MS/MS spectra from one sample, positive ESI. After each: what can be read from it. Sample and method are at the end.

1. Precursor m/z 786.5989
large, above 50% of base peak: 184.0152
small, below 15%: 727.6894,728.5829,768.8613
Tentative composition C44H85NO8P+. Confidence 0.68. RT = 81.4 min.
Peak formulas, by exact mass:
184.0152: C7H7NO3P+

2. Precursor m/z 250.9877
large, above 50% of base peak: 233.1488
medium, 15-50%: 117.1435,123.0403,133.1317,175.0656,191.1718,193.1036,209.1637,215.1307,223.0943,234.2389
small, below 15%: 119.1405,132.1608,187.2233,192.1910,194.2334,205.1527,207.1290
Likely inorganic or metal-containing ion. A better scan would help confirm this. Confidence 0.78. RT = 81.5 min

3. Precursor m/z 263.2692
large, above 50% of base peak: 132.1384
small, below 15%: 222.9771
Tentative composition C14H35N2O2+. Confidence 0.81. RT = 78.7 min.
Peak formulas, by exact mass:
132.1384: C7H18NO+

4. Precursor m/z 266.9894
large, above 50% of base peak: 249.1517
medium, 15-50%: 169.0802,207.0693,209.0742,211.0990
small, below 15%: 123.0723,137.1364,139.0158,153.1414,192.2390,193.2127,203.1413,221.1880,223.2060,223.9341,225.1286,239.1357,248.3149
Likely inorganic or metal-containing ion. A better scan would help confirm this. Confidence 0.78. RT = 79.4 min

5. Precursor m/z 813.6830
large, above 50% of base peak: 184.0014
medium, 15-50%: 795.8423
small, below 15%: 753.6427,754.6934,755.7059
Tentatively the lipid SM 42:2;O2 (C47H93N2O6P, [M+H]+). A better scan would help confirm this. Confidence 0.69. RT = 78.8 min.
Peak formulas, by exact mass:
184.0014: C3H7NO6P+

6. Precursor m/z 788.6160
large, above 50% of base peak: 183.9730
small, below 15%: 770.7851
Tentative composition C44H87NO8P+. Much of the strong signal is not assigned to this ion. RT = 80.0 min

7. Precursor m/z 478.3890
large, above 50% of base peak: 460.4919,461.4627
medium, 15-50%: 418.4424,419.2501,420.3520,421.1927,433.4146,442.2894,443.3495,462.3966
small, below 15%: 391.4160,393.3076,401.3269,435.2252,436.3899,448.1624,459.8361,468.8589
Tentative composition C29H52NO4+. Much of the strong signal is not assigned to this ion. RT = 81.2 min

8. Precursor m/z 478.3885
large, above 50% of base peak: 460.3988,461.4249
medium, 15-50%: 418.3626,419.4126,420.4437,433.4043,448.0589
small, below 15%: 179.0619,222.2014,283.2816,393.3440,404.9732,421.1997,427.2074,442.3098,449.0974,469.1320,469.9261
Tentative composition C29H52NO4+. A better scan would help confirm this. Much of the strong signal is not assigned to this ion. RT = 80.1 min

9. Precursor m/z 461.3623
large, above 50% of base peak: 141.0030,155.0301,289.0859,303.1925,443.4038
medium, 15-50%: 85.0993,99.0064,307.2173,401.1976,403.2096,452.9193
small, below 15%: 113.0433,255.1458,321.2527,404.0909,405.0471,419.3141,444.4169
Ion formula C29H49O4+; adduct and structure open. A better scan would help confirm this. Much of the strong signal is not assigned to this ion. RT = 79.3 min

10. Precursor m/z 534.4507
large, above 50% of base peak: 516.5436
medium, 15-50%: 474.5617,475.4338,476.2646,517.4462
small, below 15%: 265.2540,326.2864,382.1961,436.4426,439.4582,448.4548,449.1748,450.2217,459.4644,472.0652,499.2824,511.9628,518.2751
Tentative composition C33H60NO4+. A better scan would help confirm this. RT = 79.7 min

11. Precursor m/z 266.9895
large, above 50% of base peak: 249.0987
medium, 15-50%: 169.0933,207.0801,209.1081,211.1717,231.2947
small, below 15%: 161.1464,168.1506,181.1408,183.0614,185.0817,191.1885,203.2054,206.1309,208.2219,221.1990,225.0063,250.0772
Likely inorganic or metal-containing ion. A better scan would help confirm this. Confidence 0.78. RT = 80.4 min

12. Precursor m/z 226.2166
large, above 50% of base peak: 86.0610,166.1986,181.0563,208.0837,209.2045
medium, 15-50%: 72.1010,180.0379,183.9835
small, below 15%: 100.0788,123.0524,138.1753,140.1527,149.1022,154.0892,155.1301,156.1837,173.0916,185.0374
Ion formula C14H28NO+; adduct and structure open. A better scan would help confirm this. Much of the strong signal is not assigned to this ion. RT = 80.5 min

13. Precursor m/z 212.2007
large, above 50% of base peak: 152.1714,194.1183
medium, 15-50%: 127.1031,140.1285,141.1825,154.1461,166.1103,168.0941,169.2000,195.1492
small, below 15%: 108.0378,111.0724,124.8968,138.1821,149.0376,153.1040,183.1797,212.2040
Tentative composition C13H26NO+. Much of the strong signal is not assigned to this ion. RT = 80.0 min

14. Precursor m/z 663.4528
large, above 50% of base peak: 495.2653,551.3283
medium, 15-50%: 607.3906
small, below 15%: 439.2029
[M+H]+ of C42H63O4P, probably Tris(2,4-di-tert-butylphenyl)phosphate, CC(C)(C)c1ccc(OP(=O)(Oc2ccc(C(C)(C)C)cc2C(C)(C)C)Oc2ccc(C(C)(C)C)cc2C(C)(C)C)c(C(C)(C)C)c1. Class: Organic phosphoric acids and derivatives. Confidence 0.80. RT = 78.9 min.
Structure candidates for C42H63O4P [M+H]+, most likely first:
Tris(2,4-di-tert-butylphenyl)phosphate, CC(C)(C)c1ccc(OP(=O)(Oc2ccc(C(C)(C)C)cc2C(C)(C)C)Oc2ccc(C(C)(C)C)cc2C(C)(C)C)c(C(C)(C)C)c1 0.80
tris(3,5-ditert-butylphenyl) phosphate, CC(C)(C)c1cc(OP(=O)(Oc2cc(C(C)(C)C)cc(C(C)(C)C)c2)Oc2cc(C(C)(C)C)cc(C(C)(C)C)c2)cc(C(C)(C)C)c1 0.04
other 0.16
Peak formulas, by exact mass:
607.3906: C38H56O4P+ (loss of C4H8)
551.3283: C34H48O4P+
495.2653: C30H40O4P+
439.2029: C26H32O4P+

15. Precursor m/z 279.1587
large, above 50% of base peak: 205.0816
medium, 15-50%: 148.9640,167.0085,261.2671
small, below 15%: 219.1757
Ion formula C16H23O4+; adduct and structure open. A better scan would help confirm this. Much of the strong signal is not assigned to this ion. RT = 78.9 min

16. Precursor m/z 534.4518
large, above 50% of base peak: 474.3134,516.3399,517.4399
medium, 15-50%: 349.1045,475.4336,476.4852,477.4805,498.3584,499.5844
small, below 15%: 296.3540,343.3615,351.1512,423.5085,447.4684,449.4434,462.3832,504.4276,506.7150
Tentative composition C33H60NO4+. RT = 81.8 min

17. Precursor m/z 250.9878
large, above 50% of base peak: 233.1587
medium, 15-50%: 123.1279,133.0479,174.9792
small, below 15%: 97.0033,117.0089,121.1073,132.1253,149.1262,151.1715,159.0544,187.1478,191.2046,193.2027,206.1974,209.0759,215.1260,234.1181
Likely inorganic or metal-containing ion. A better scan would help confirm this. Confidence 0.78. RT = 79.4 min

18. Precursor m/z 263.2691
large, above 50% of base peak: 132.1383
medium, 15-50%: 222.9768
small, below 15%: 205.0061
Tentative composition C14H35N2O2+. Confidence 0.81. RT = 79.8 min.
Peak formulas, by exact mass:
132.1383: C7H18NO+

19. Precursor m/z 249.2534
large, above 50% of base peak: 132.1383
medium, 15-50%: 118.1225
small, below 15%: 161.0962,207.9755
Low-mass fragments fit 132.1383 C7H18NO+, 118.1225 C6H16NO+. RT = 79.2 min

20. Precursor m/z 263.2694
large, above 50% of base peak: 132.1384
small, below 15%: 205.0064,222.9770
Tentative composition C14H35N2O2+. Confidence 0.81. RT = 80.8 min.
Peak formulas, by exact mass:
132.1384: C7H18NO+

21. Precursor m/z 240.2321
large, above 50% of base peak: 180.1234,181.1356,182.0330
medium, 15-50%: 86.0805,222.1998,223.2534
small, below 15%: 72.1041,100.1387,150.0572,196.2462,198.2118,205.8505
Tentative composition C15H30NO+. A better scan would help confirm this. Much of the strong signal is not assigned to this ion. RT = 79.6 min

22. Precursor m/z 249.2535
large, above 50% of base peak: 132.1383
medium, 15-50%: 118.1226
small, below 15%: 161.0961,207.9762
Low-mass fragments fit 132.1383 C7H18NO+, 118.1226 C6H16NO+. RT = 80.2 min

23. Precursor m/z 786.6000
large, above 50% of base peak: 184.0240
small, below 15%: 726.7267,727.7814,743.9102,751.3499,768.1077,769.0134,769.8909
Tentative composition C44H85NO8P+. Confidence 0.75. RT = 78.8 min.
Peak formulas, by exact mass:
184.0240: C7H6NO5+

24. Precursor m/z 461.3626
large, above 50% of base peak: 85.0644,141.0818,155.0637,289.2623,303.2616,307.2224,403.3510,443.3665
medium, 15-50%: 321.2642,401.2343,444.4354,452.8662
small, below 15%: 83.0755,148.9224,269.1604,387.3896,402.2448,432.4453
Ion formula C29H49O4+; adduct and structure open. A better scan would help confirm this. Much of the strong signal is not assigned to this ion. RT = 80.3 min

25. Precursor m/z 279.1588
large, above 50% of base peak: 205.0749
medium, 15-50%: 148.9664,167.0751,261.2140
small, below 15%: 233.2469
Ion formula C16H23O4+; adduct and structure open. A better scan would help confirm this. Much of the strong signal is not assigned to this ion. RT = 79.9 min

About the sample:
Source: Homo sapiens
MS platform: LTQ Orbitrap Velos
Study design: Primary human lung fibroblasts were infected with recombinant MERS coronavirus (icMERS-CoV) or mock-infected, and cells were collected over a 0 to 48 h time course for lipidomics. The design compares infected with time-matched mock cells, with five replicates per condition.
This injection: time: 12 h; method: lipidomics LC-MS/MS, positive mode, HSS T3, LTQ Orbitrap Velos; material: primary lung fibroblasts; treatment: icMERS-CoV infection
Study: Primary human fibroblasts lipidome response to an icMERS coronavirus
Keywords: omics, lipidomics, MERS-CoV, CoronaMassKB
